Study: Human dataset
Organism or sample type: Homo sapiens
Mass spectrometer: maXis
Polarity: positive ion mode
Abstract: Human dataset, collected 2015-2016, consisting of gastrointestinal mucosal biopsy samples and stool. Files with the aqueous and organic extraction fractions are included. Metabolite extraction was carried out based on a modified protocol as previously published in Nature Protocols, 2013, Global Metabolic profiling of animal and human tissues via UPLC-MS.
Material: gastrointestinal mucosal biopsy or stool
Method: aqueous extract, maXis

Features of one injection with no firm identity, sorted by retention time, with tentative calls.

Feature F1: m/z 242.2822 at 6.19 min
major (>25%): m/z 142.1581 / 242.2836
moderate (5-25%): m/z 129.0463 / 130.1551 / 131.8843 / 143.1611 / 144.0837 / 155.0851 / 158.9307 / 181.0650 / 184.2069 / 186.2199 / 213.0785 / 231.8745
[M]+ of C16H36N; best candidate, uncertain: Tetrabutylammonium, CCCC[N+](CCCC)(CCCC)CCCC.
Ranked candidates for C16H36N [M]+: Tetrabutylammonium, CCCC[N+](CCCC)(CCCC)CCCC, p=0.61; not listed, p=0.39
Annotated peaks: 142.1581 = C9H20N+; 184.2069 = C12H26N+; 186.2199 = C12H28N+; 242.2836 = precursor

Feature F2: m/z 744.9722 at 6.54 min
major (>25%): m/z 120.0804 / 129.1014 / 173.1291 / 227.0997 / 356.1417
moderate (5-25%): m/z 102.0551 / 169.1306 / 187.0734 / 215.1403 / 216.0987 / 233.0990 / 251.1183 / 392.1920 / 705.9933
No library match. Formula: undetermined. Low-mass fragments fit 120.0804 C8H10N+, 102.0551 C4H8NO2+.

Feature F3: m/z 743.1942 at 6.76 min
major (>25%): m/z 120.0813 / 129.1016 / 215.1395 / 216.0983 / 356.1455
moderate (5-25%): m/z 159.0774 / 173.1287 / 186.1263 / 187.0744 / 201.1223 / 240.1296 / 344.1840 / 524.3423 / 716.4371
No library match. Formula: undetermined. Low-mass fragments fit 120.0813 C8H10N+.

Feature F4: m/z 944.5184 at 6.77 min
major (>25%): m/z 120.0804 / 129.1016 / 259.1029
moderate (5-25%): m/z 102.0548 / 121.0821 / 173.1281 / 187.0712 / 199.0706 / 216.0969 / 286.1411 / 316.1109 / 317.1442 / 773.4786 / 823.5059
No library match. Formula: undetermined. Low-mass fragments fit 120.0804 C8H10N+, 102.0548 C4H8NO2+.

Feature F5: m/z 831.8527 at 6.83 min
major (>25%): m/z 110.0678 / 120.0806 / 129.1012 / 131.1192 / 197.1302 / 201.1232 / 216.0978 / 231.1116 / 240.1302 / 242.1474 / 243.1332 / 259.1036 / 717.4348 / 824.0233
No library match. Formula: undetermined. Low-mass fragments fit 120.0806 C8H10N+.

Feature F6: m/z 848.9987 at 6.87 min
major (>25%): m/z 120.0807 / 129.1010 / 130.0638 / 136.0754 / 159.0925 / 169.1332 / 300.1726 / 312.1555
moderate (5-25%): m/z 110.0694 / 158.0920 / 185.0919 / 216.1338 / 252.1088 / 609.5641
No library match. Formula: undetermined. Low-mass fragments fit 120.0807 C8H10N+.

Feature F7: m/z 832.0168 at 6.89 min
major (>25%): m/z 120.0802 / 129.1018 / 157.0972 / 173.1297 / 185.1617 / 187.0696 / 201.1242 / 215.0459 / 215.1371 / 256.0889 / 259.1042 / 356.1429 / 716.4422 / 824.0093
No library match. Formula: undetermined. Low-mass fragments fit 120.0802 C8H10N+.

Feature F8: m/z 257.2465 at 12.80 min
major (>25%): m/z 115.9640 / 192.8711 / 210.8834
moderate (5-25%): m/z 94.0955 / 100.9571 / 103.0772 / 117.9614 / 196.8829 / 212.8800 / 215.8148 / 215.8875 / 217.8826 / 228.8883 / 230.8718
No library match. Formula: undetermined.

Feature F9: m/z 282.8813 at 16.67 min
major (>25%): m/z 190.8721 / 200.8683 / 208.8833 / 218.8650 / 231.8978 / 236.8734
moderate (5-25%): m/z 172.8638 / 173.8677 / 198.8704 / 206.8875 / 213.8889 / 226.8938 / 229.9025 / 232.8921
Reads as inorganic or metal-containing ion. This scan alone may not settle the call.
